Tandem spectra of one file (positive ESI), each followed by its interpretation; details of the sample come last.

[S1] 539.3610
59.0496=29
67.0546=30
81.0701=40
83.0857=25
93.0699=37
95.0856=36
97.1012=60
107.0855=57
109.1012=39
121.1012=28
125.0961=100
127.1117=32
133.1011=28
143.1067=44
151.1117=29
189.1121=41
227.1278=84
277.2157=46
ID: Best ion formula, uncertain: C30H51O8+. (p = 0.88). Retention 206 s.
Annotated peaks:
- 59.0496: C3H7O+
- 67.0546: C5H7+
- 81.0701: C6H9+
- 83.0857: C6H11+
- 93.0699: C7H9+
- 95.0856: C7H11+
- 97.1012: C7H13+
- 107.0855: C8H11+
- 109.1012: C8H13+
- 127.1117: C8H15O+
- 143.1067: C8H15O2+
- 151.1117: C10H15O+
- 189.1121: C9H17O4+
- 227.1278: C12H19O4+
- 277.2157: C18H29O2+

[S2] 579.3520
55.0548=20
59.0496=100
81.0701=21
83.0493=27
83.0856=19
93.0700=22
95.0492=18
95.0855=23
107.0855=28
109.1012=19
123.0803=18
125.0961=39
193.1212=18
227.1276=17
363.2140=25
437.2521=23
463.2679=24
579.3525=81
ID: Small ions: 109.1012 C8H13+, 107.0855 C8H11+, 95.0855 C7H11+, 93.0700 C7H9+, 83.0856 C6H11+, 81.0701 C6H9+, 59.0496 C3H7O+, 55.0548 C4H7+. Candidate ion formulas, none certain: C32H51O9+ 0.31. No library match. Retention 206 s.

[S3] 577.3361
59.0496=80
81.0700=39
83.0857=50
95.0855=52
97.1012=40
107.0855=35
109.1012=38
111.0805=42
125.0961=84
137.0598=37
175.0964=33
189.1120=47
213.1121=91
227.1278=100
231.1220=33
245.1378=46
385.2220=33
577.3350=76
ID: Best ion formula, uncertain: C30H50NaO9+. Another ion of the same compound would help confirm this. (p = 0.58). Retention 211 s.
Annotated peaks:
- 59.0496: C3H7O+
- 81.0700: C6H9+
- 83.0857: C6H11+
- 95.0855: C7H11+
- 97.1012: C7H13+
- 107.0855: C8H11+
- 109.1012: C8H13+
- 111.0805: C7H11O+
- 137.0598: C8H9O2+
- 175.0964: C8H15O4+
- 189.1120: C9H17O4+
- 213.1121: C11H17O4+
- 227.1278: C12H19O4+
- 577.3350: precursor

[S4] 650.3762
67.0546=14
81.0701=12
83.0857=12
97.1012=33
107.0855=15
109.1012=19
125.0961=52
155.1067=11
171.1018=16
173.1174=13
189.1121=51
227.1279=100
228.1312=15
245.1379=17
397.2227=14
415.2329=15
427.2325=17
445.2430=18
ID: Best ion formula, uncertain: C31H56NO13+. Retention 210 s.
Annotated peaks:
- 67.0546: C5H7+
- 81.0701: C6H9+
- 83.0857: C6H11+
- 97.1012: C7H13+
- 107.0855: C8H11+
- 109.1012: C8H13+
- 155.1067: C9H15O2+
- 171.1018: C9H15O3+
- 173.1174: C9H17O3+
- 189.1121: C9H17O4+
- 227.1279: C12H19O4+
- 245.1379: C12H21O5+
- 397.2227: C21H33O7+
- 415.2329: C21H35O8+
- 427.2325: C22H35O8+
- 445.2430: C22H37O9+

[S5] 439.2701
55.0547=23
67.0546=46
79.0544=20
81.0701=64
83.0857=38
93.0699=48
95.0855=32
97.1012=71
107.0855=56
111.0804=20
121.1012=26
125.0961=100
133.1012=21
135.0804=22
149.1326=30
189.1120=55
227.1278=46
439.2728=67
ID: Best ion formula, uncertain: C24H39O7+. (p = 0.74). Retention 206 s.
Annotated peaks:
- 55.0547: C4H7+
- 67.0546: C5H7+
- 79.0544: C6H7+
- 81.0701: C6H9+
- 83.0857: C6H11+
- 93.0699: C7H9+
- 95.0855: C7H11+
- 97.1012: C7H13+
- 107.0855: C8H11+
- 111.0804: C7H11O+
- 135.0804: C9H11O+
- 149.1326: C11H17+
- 189.1120: C9H17O4+
- 227.1278: C12H19O4+
- 439.2728: precursor

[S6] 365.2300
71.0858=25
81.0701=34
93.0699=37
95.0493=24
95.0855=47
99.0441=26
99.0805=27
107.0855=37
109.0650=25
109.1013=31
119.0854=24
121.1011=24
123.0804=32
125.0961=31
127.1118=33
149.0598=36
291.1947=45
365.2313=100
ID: Best ion formula, uncertain: C21H33O5+. A better scan would help confirm this. (p = 0.89). Retention 205 s.
Annotated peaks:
- 71.0858: C5H11+
- 81.0701: C6H9+
- 93.0699: C7H9+
- 95.0493: C6H7O+
- 95.0855: C7H11+
- 99.0441: C5H7O2+
- 99.0805: C6H11O+
- 107.0855: C8H11+
- 109.0650: C7H9O+
- 109.1013: C8H13+
- 119.0854: C9H11+
- 127.1118: C8H15O+
- 149.0598: C9H9O2+
- 291.1947: C18H27O3+ (loss of C3H6O2)
- 365.2313: precursor

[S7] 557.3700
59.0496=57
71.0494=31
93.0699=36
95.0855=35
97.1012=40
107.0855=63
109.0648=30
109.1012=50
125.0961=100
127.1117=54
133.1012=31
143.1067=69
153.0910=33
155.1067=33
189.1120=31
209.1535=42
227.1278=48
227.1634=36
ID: Best ion formula, uncertain: C30H53O9+. (p = 0.74). Retention 206 s.
Annotated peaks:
- 59.0496: C3H7O+
- 71.0494: C4H7O+
- 93.0699: C7H9+
- 95.0855: C7H11+
- 97.1012: C7H13+
- 107.0855: C8H11+
- 109.0648: C7H9O+
- 109.1012: C8H13+
- 127.1117: C8H15O+
- 143.1067: C8H15O2+
- 153.0910: C9H13O2+
- 155.1067: C9H15O2+
- 189.1120: C9H17O4+
- 209.1535: C13H21O2+
- 227.1278: C12H19O4+
- 227.1634: C13H23O3+

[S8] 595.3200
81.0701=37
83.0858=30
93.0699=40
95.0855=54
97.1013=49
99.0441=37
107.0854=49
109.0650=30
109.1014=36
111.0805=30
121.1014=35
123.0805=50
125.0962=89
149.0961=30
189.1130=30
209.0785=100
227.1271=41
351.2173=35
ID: Small ions: 109.1014 C8H13+, 107.0854 C8H11+, 97.1013 C7H13+, 95.0855 C7H11+, 93.0699 C7H9+, 83.0858 C6H11+, 81.0701 C6H9+. No formula scored well. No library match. Retention 212 s.

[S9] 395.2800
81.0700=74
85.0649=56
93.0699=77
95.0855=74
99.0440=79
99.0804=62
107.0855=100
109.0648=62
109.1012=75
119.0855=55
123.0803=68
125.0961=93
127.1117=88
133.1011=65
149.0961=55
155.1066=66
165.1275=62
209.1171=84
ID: Ion formula C23H39O5+; adduct and structure open. A better scan would help confirm this. (p = 0.93). Retention 207 s.
Annotated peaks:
- 81.0700: C6H9+
- 85.0649: C5H9O+
- 93.0699: C7H9+
- 95.0855: C7H11+
- 99.0440: C5H7O2+
- 99.0804: C6H11O+
- 107.0855: C8H11+
- 109.0648: C7H9O+
- 109.1012: C8H13+
- 119.0855: C9H11+
- 127.1117: C8H15O+
- 149.0961: C10H13O+
- 155.1066: C9H15O2+
- 165.1275: C11H17O+
- 209.1171: C12H17O3+ (loss of C11H22O2)

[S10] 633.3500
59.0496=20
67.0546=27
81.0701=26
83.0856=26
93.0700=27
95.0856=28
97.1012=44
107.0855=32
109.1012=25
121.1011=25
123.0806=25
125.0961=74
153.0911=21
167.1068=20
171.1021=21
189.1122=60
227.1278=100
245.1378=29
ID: Best ion formula, uncertain: C31H53O13+. Another ion of the same compound would help confirm this. (p = 0.57). Retention 211 s.
Annotated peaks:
- 59.0496: C3H7O+
- 67.0546: C5H7+
- 81.0701: C6H9+
- 83.0856: C6H11+
- 93.0700: C7H9+
- 95.0856: C7H11+
- 97.1012: C7H13+
- 107.0855: C8H11+
- 109.1012: C8H13+
- 153.0911: C9H13O2+
- 167.1068: C10H15O2+
- 171.1021: C9H15O3+
- 189.1122: C9H17O4+
- 227.1278: C12H19O4+
- 245.1378: C12H21O5+

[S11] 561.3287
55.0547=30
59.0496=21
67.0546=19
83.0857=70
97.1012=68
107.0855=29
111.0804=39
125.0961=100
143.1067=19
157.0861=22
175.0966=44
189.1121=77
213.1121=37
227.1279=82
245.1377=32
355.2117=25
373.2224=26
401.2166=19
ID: Best ion formula, uncertain: C28H49O11+. Retention 208 s.
Annotated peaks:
- 55.0547: C4H7+
- 59.0496: C3H7O+
- 67.0546: C5H7+
- 83.0857: C6H11+
- 97.1012: C7H13+
- 107.0855: C8H11+
- 111.0804: C7H11O+
- 143.1067: C8H15O2+
- 157.0861: C8H13O3+
- 175.0966: C8H15O4+
- 189.1121: C9H17O4+
- 213.1121: C11H17O4+
- 227.1279: C12H19O4+
- 245.1377: C12H21O5+
- 355.2117: C19H31O6+
- 373.2224: C19H33O7+ (loss of C9H16O4)
- 401.2166: C20H33O8+ (loss of C8H16O3)

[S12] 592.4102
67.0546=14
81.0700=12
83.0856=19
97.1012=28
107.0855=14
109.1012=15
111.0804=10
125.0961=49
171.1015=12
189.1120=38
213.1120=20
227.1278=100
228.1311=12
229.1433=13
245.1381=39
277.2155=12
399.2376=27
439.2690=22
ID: Small ions: 109.1012 C8H13+, 107.0855 C8H11+, 97.1012 C7H13+, 83.0856 C6H11+, 81.0700 C6H9+, 67.0546 C5H7+. No formula scored well. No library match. Retention 204 s.

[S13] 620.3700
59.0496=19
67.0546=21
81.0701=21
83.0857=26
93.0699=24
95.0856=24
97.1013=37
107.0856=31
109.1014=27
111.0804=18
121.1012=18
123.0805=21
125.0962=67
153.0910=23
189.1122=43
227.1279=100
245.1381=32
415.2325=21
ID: Small ions: 109.1014 C8H13+, 107.0856 C8H11+, 97.1013 C7H13+, 95.0856 C7H11+, 93.0699 C7H9+, 83.0857 C6H11+, 81.0701 C6H9+, 67.0546 C5H7+, 59.0496 C3H7O+. Candidate ion formulas, none certain: C34H55NO7P+ 0.25. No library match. Retention 211 s.

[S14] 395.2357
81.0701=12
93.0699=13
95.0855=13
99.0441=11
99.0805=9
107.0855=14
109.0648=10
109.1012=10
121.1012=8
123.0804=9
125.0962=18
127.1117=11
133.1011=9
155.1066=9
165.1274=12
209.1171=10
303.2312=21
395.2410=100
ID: Small ions: 109.1012 C8H13+, 107.0855 C8H11+, 95.0855 C7H11+, 93.0699 C7H9+, 81.0701 C6H9+. Candidate ion formulas, none certain: C22H36O4P+ 0.28. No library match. Retention 210 s.

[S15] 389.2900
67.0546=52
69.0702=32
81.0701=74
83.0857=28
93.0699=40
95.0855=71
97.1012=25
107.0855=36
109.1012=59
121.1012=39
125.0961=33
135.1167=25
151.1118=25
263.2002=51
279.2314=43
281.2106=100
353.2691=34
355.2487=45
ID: C21H41O6+; most likely C21H40O6 as [M+H]+. No structure assigned. A better scan would help confirm this. (p = 0.87). Retention 211 s.
Annotated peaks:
- 67.0546: C5H7+
- 69.0702: C5H9+
- 81.0701: C6H9+
- 83.0857: C6H11+
- 93.0699: C7H9+
- 95.0855: C7H11+
- 97.1012: C7H13+
- 107.0855: C8H11+
- 109.1012: C8H13+
- 135.1167: C10H15+
- 151.1118: C10H15O+
- 279.2314: C18H31O2+ (loss of C3H10O4)
- 353.2691: C21H37O4+ (loss of 2 H2O)
- 355.2487: C20H35O5+ (loss of CH6O)

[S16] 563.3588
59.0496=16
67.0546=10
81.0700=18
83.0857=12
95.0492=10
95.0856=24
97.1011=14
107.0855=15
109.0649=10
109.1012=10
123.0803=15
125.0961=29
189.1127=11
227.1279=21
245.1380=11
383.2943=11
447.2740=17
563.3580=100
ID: Mass differences fit C6H12O6 to 383.2943. Small ions: 109.1012 C8H13+, 107.0855 C8H11+, 97.1011 C7H13+, 95.0856 C7H11+, 83.0857 C6H11+, 81.0700 C6H9+, 67.0546 C5H7+, 59.0496 C3H7O+. Candidate ion formulas, none certain: C32H51O8+ 0.36. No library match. Retention 205 s.

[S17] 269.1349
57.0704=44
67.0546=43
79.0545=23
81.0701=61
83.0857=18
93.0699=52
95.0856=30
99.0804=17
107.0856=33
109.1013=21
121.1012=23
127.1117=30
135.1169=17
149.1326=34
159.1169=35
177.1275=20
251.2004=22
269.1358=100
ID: Best ion formula, uncertain: C12H22NaO5+. (p = 0.59). Retention 210 s.
Annotated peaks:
- 57.0704: C4H9+
- 67.0546: C5H7+
- 79.0545: C6H7+ (loss of C6H15NaO5)
- 81.0701: C6H9+ (loss of C6H13NaO5)
- 83.0857: C6H11+ (loss of C6H11NaO5)
- 93.0699: C7H9+ (loss of C5H13NaO5)
- 95.0856: C7H11+ (loss of C5H11NaO5)
- 99.0804: C6H11O+ (loss of C6H11NaO4)
- 107.0856: C8H11+ (loss of C4H11NaO5)
- 109.1013: C8H13+ (loss of C4H9NaO5)
- 127.1117: C8H15O+ (loss of C4H7NaO4)
- 135.1169: C10H15+ (loss of C2H7NaO5)
- 149.1326: C11H17+ (loss of CH5NaO5)
- 177.1275: C12H17O+ (loss of H5NaO4)
- 269.1358: precursor

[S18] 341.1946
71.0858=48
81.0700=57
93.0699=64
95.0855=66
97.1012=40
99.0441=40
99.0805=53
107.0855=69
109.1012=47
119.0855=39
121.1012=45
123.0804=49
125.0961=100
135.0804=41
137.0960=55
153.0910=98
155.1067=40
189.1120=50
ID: Best ion formula, uncertain: C18H29O6+. A better scan would help confirm this. (p = 0.89). Retention 207 s.
Annotated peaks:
- 71.0858: C5H11+
- 81.0700: C6H9+
- 93.0699: C7H9+
- 95.0855: C7H11+
- 97.1012: C7H13+
- 99.0441: C5H7O2+
- 99.0805: C6H11O+
- 107.0855: C8H11+
- 109.1012: C8H13+
- 119.0855: C9H11+
- 135.0804: C9H11O+
- 137.0960: C9H13O+
- 153.0910: C9H13O2+ (loss of C9H16O4)
- 155.1067: C9H15O2+ (loss of C9H14O4)
- 189.1120: C9H17O4+ (loss of C9H12O2)

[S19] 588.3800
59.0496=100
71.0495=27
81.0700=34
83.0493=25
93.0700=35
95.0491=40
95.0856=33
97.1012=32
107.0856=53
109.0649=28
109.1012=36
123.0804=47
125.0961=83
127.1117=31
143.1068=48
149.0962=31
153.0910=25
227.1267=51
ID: Small ions: 109.1012 C8H13+, 107.0856 C8H11+, 97.1012 C7H13+, 95.0856 C7H11+, 93.0700 C7H9+, 81.0700 C6H9+, 59.0496 C3H7O+. Candidate ion formulas, none certain: C34H55NO5P+ 0.13. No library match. Retention 204 s.

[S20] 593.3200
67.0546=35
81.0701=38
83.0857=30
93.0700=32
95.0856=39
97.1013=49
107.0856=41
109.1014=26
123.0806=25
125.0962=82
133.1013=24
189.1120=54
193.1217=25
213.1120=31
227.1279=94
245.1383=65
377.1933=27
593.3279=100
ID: Small ions: 109.1014 C8H13+, 107.0856 C8H11+, 97.1013 C7H13+, 95.0856 C7H11+, 93.0700 C7H9+, 83.0857 C6H11+, 81.0701 C6H9+, 67.0546 C5H7+. No formula scored well. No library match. Retention 210 s.

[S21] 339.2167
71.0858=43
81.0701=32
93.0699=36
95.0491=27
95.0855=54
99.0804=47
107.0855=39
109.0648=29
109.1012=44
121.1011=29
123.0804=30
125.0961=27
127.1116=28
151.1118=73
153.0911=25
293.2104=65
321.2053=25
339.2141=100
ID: Ion formula C19H31O5+; adduct and structure open. A better scan would help confirm this. (p = 0.92). Retention 208 s.
Annotated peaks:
- 71.0858: C5H11+
- 81.0701: C6H9+
- 93.0699: C7H9+
- 95.0491: C6H7O+
- 95.0855: C7H11+
- 99.0804: C6H11O+
- 107.0855: C8H11+
- 109.0648: C7H9O+
- 109.1012: C8H13+
- 127.1116: C8H15O+
- 151.1118: C10H15O+ (loss of C9H16O4)
- 153.0911: C9H13O2+ (loss of C10H18O3)
- 293.2104: C18H29O3+ (loss of CH2O2)
- 321.2053: C19H29O4+ (loss of H2O)
- 339.2141: precursor

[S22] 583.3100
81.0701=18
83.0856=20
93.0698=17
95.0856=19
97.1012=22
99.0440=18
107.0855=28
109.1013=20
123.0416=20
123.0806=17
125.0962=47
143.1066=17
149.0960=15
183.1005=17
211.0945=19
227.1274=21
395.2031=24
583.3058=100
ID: Best ion formula, uncertain: C28H48NaO11+. Retention 209 s.
Annotated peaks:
- 81.0701: C6H9+
- 83.0856: C6H11+
- 93.0698: C7H9+
- 95.0856: C7H11+
- 97.1012: C7H13+
- 99.0440: C5H7O2+
- 107.0855: C8H11+
- 109.1013: C8H13+
- 123.0416: C5H8NaO2+
- 143.1066: C8H15O2+
- 149.0960: C10H13O+
- 211.0945: C9H16NaO4+
- 227.1274: C12H19O4+
- 395.2031: C19H32NaO7+ (loss of C9H16O4)
- 583.3058: precursor

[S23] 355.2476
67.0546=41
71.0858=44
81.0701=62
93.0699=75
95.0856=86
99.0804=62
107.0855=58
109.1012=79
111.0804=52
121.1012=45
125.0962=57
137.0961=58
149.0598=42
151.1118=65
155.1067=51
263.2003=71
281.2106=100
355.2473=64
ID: Best ion formula, uncertain: C20H35O5+. (p = 0.79). Retention 210 s.
Annotated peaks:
- 67.0546: C5H7+
- 71.0858: C5H11+
- 81.0701: C6H9+
- 93.0699: C7H9+
- 95.0856: C7H11+
- 99.0804: C6H11O+
- 107.0855: C8H11+
- 109.1012: C8H13+
- 111.0804: C7H11O+
- 137.0961: C9H13O+
- 149.0598: C9H9O2+
- 151.1118: C10H15O+
- 155.1067: C9H15O2+
- 263.2003: C17H27O2+ (loss of C3H8O3)
- 281.2106: C17H29O3+ (loss of C3H6O2)
- 355.2473: precursor

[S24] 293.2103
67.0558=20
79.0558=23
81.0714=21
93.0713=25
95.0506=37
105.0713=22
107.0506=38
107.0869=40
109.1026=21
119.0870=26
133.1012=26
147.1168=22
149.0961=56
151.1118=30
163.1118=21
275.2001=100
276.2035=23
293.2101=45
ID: Ion formula C18H29O3+; adduct and structure open. A better scan would help confirm this. (p = 0.97). Retention 209 s.
Annotated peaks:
- 147.1168: C11H15+ (loss of C7H14O3)
- 149.0961: C10H13O+ (loss of C8H16O2)
- 151.1118: C10H15O+ (loss of C8H14O2)
- 163.1118: C11H15O+ (loss of C7H14O2)
- 275.2001: C18H27O2+ (loss of H2O)
- 293.2101: precursor

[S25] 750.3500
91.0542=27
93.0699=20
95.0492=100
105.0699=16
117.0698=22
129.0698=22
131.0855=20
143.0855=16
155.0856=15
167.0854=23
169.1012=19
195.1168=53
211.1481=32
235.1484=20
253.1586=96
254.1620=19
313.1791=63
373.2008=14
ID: C34H56NO17+; most likely C34H52O17 as [M+NH4]+. No structure assigned. (p = 0.75). Retention 209 s.
Annotated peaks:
- 91.0542: C7H7+
- 93.0699: C7H9+
- 95.0492: C6H7O+
- 105.0699: C8H9+
- 117.0698: C9H9+
- 129.0698: C10H9+
- 131.0855: C10H11+
- 143.0855: C11H11+
- 155.0856: C12H11+
- 167.0854: C13H11+
- 169.1012: C13H13+
- 195.1168: C15H15+
- 211.1481: C16H19+
- 235.1484: C18H19+
- 253.1586: C18H21O+
- 313.1791: C20H25O3+
- 373.2008: C22H29O5+

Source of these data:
Organism or sample type: Homo sapiens
Instrument: Q Exactive
Time: day 3
Method: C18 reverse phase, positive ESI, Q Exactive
Extract: ethanol-water (9:1)
Material: arm skin swab
Accession: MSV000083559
